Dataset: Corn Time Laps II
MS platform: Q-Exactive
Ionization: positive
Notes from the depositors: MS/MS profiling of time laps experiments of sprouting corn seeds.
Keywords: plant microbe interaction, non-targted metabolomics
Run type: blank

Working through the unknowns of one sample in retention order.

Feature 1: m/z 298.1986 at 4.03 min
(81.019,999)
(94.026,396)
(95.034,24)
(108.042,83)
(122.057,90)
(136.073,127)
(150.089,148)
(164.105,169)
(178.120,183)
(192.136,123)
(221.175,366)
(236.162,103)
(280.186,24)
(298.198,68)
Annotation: Tentative formulas, best first: C14H29NNaO4+, score 0.12.

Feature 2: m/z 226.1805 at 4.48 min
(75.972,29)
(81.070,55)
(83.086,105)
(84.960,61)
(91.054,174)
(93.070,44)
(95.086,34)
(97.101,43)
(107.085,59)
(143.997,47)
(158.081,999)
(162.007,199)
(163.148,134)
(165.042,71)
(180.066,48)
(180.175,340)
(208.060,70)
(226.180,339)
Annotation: Best ion formula, uncertain: C13H24NO2+. The call may need more than this one scan. Some main peaks are unassigned, so the spectrum may be mixed.

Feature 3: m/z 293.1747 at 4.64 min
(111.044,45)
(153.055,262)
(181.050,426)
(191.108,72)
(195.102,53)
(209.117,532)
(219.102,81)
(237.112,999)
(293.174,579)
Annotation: C17H25O4+; most likely C17H24O4 as [M+H]+. No structure assigned. Estimated probability 0.83.
Peak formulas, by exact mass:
293.174 precursor
237.112 C13H17O4+ (loss of C4H8)
219.102 C13H15O3+ (loss of C4H10O)
209.117 C12H17O3+ (loss of C5H8O)
195.102 C11H15O3+ (loss of C6H10O)
191.108 C12H15O2+
181.050 C9H9O4+
153.055 C8H9O3+
111.044 C6H7O2+

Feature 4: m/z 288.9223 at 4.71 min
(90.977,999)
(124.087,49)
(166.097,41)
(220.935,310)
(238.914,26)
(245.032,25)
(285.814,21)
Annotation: Likely inorganic or metal-containing ion. Estimated probability 0.80.

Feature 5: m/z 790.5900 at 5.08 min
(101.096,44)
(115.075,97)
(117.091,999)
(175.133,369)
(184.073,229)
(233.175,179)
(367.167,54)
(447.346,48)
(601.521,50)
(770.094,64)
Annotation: [M+NH4]+ of C39H80O14, probably CC(O)COC(C)COC(C)COC(C)COC(C)COC(C)COC(C)COC(C)COC(C)COC(C)COC(C)COC(C)COC(C)CO. Likely class: Organooxygen compounds. Estimated probability 0.74.
Peak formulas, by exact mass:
233.175 C12H25O4+
184.073 C9H12O4+•
175.133 C9H19O3+
117.091 C6H13O2+
115.075 C6H11O2+
101.096 C6H13O+
Chance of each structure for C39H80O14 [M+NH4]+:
CC(O)COC(C)COC(C)COC(C)COC(C)COC(C)COC(C)COC(C)COC(C)COC(C)COC(C)COC(C)COC(C)CO: 0.74
something else: 0.26

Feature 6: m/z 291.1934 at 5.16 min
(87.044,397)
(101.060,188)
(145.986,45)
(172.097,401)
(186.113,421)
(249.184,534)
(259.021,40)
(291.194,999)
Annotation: Low-mass fragments fit 172.097 C8H14NO3+, 101.060 C5H9O2+, 87.044 C4H7O2+.

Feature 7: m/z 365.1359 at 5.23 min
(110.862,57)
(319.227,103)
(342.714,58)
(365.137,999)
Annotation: The ion is C20H22NaO5+. Another ion of the same compound would help confirm this.

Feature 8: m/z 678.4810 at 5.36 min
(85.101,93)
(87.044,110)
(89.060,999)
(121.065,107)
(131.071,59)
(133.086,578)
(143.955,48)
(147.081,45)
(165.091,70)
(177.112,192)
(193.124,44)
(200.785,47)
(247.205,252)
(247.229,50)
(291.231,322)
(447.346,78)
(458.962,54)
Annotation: Tentatively CCCCCCCCCc1ccc(OCCOCCOCCOCCOCCOCCOCCOCCOCCOCCO)cc1 or a related isomer (C35H64O11, [M+NH4]+). Estimated probability 0.52.
Peak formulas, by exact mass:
291.231 C19H31O2+
247.205 C17H27O+
177.112 C8H17O4+
165.091 C10H13O2+
147.081 C10H11O+
133.086 C6H13O3+
131.071 C6H11O3+
121.065 C8H9O+
89.060 C4H9O2+
87.044 C4H7O2+
85.101 C6H13+
Chance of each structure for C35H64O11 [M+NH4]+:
CCCCCCCCCc1ccc(OCCOCCOCCOCCOCCOCCOCCOCCOCCOCCO)cc1: 0.17
CCCCCCC(C)(C)c1ccc(OCCOCCOCCOCCOCCOCCOCCOCCOCCOCCO)cc1: 0.14
CC(C)CC(C)CC(C)c1ccc(OCCOCCOCCOCCOCCOCCOCCOCCOCCOCCO)cc1: 0.06
something else: 0.63
